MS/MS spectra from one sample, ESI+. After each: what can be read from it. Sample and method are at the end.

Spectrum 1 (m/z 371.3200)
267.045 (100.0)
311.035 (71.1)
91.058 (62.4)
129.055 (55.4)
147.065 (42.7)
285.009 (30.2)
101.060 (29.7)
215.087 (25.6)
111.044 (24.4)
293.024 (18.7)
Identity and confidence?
By mass alone: 129.055 C6H9O3+, 111.044 C6H7O2+, 101.060 C5H9O2+. It comes off at 4.8 min.

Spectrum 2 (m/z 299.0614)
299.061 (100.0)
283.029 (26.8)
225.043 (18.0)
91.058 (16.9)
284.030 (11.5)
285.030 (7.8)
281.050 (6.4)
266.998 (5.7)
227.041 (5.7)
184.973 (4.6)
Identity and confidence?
Unassigned. It comes off at 4.8 min.

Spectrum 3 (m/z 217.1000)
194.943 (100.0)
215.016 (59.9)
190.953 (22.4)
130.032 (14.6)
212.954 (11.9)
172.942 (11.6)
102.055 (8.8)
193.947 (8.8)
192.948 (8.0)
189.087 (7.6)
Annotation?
By mass alone: 102.055 C4H8NO2+. It comes off at 4.9 min.

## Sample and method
Species: Theonella swinhoei
Instrument: Q Exactive
Study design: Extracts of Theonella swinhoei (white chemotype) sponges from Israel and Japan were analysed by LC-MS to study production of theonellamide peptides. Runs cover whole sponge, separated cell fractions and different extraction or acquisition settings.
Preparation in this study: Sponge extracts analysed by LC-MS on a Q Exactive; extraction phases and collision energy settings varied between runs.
Dataset: Theonella swinhoei (white chemotype)
